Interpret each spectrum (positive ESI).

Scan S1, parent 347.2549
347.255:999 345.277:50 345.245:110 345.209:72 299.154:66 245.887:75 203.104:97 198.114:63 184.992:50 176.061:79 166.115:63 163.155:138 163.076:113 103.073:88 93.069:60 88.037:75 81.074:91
The ion is C20H36NaO3+. This ion alone may not settle the call. Retention time: 7.5 min.

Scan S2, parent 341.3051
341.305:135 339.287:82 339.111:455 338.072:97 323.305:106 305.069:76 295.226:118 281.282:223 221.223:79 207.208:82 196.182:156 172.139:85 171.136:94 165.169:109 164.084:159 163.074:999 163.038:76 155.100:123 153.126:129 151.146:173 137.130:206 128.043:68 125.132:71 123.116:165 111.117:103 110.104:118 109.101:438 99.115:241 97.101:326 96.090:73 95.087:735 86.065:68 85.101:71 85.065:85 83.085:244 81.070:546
The ion is C21H41O3+. Retention time: 7.5 min.

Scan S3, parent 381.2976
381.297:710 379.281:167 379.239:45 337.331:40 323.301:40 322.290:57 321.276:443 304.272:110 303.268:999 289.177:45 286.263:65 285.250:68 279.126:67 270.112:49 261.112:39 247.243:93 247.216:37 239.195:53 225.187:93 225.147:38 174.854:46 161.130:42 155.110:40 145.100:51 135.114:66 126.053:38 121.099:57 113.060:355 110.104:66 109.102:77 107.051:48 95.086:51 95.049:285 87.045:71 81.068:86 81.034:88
Losses from the precursor: C2H4O2 to 321.276. Fragments with one fitting formula: 113.060 C6H9O2+, 95.086 C7H11+, 95.049 C6H7O+, 87.045 C4H7O2+, 81.034 C5H5O+. Retention time: 7.5 min.

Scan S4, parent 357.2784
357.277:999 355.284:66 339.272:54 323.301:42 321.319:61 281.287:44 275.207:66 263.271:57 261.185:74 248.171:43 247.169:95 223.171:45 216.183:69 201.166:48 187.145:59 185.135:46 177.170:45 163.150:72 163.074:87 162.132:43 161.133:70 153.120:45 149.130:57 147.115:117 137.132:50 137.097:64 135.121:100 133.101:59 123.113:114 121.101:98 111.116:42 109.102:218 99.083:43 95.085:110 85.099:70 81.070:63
The ion is C24H37O2+. Retention time: 7.5 min.

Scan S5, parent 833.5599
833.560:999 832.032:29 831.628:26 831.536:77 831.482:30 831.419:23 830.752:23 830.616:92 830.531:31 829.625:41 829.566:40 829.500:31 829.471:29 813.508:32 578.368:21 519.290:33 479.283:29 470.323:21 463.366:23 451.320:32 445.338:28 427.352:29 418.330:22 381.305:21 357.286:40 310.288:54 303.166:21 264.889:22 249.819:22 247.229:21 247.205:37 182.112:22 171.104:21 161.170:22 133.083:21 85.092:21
Tentative composition C42H82NaO14+. This ion alone may not settle the call. Retention time: 7.5 min.

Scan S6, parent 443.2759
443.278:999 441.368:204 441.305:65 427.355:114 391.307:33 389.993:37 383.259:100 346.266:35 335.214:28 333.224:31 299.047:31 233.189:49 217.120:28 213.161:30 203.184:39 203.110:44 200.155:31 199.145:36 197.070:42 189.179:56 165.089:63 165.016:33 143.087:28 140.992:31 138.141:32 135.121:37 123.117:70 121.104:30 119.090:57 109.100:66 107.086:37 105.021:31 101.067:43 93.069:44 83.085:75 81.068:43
Fragments with one fitting formula: 123.117 C9H15+, 107.086 C8H11+, 93.069 C7H9+, 83.085 C6H11+. Retention time: 7.6 min.

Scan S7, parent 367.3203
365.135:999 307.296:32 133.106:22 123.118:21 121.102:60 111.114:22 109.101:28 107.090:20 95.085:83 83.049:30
Tentative composition C23H43O3+. This ion alone may not settle the call. Some main peaks are unassigned, so the spectrum may be mixed. Retention time: 7.6 min.

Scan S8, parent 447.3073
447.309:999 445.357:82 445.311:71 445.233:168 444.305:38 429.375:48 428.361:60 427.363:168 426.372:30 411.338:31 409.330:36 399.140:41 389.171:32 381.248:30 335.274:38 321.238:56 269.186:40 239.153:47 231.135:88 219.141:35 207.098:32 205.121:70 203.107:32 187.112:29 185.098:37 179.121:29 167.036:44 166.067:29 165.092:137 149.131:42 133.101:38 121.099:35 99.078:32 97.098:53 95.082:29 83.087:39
Tentative composition C25H44NaO5+. A better scan would help confirm this. Retention time: 7.7 min.

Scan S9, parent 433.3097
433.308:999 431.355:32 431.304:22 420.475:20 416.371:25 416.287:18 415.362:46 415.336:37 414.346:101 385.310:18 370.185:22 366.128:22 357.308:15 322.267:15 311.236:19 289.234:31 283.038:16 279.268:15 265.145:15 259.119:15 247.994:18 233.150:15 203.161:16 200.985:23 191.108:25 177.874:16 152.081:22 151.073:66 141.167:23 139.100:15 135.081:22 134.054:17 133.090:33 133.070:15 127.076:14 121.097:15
Fragments with one fitting formula: 152.081 C7H10N3O+, 135.081 C9H11O+, 127.076 C7H11O2+, 121.097 C4H13N2O2+. Retention time: 7.8 min.

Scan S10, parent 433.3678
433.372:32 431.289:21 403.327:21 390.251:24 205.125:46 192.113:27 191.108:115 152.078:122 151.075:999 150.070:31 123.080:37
Candidate ion formulas, none certain: C28H49O3+ (31% of fragment height). Retention time: 7.9 min.

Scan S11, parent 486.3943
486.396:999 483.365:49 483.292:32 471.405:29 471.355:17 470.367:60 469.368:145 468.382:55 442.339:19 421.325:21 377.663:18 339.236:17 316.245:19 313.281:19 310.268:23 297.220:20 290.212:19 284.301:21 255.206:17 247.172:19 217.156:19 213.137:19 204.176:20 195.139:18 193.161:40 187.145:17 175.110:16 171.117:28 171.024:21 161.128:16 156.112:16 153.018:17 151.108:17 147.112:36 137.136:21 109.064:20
Tentative composition C31H52NO3+. Retention time: 7.9 min.

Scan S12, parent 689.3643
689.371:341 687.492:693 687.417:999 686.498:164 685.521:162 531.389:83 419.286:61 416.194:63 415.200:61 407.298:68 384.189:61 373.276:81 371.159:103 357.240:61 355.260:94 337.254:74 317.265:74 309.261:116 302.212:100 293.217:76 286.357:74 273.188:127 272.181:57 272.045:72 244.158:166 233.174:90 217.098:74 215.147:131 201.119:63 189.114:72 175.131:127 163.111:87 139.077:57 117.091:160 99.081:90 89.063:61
Fragments with one fitting formula: 117.091 C6H13O2+, 99.081 C6H11O+. Retention time: 8.0 min.

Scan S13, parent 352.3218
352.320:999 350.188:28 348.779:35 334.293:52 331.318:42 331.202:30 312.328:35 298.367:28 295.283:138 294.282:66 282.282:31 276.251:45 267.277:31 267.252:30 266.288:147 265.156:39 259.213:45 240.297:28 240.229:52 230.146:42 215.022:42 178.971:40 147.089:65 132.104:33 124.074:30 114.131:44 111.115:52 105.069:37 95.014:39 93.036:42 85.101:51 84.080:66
Fragments with one fitting formula: 85.101 C6H13+, 84.080 C5H10N+. Commonly read as 84.080 (lysine or pipecolate immonium), though other structures fit. Retention time: 8.0 min.

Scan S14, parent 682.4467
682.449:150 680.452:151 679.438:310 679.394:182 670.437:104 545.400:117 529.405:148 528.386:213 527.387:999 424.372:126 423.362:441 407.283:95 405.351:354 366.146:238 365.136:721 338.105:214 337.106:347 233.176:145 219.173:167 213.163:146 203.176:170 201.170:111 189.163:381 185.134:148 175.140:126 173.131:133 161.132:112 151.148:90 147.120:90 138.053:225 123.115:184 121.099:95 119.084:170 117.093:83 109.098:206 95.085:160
Ion C44H60NO5+, likely [M+H]+ of C44H59NO5; structure open. (p = 0.77). Retention time: 8.1 min.
Peak formulas, by exact mass: 95.085 = C7H11+; 151.148 = C11H19+; 161.132 = C12H17+; 189.163 = C14H21+; 213.163 = C16H21+; 233.176 = C15H23NO+•; 337.106 = C20H17O5+; 365.136 = C22H21O5+; 366.146 = C22H22O5+•; 405.351 = C30H45+; 423.362 = C30H47O+; 527.387 = C37H51O2+; 529.405 = C37H53O2+; 545.400 = C37H53O3+; 682.449 = precursor
Chance of each structure for C44H59NO5 [M+H]+: 7-Epizucchini factor A, CC1(COC(=O)c2ccccc2)CCC2(C)CCC3(C)C4=C(CCC3(C)C2C1)C1(C)CCC(OC(=O)c2ccc(N)cc2)C(C)(C)C1CC4O, p=29%; not listed, p=71%

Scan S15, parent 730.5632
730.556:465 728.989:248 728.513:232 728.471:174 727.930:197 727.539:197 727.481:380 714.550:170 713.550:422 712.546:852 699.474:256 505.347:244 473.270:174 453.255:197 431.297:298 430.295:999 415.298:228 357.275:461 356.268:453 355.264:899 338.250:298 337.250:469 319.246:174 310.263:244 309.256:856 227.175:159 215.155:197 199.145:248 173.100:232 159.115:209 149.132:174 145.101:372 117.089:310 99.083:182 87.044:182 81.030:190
Tentative composition C44H76NO7+. A better scan would help confirm this. Retention time: 8.1 min.

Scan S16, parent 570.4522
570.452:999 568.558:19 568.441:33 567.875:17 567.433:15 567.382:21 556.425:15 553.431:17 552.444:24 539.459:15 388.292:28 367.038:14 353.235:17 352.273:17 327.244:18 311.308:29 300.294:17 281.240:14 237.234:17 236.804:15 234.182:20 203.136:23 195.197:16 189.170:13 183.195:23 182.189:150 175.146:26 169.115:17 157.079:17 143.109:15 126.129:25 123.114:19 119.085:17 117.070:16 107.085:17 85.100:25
Fragments with one fitting formula: 119.085 C9H11+, 117.070 C9H9+, 107.085 C8H11+, 85.100 C6H13+. Retention time: 8.2 min.

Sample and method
Organism: Homo sapiens
Mass spectrometer: maXis
Study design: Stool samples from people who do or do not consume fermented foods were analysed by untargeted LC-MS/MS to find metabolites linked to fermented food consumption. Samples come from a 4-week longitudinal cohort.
Material: feces
Data set: Danone fermentation study
Accession: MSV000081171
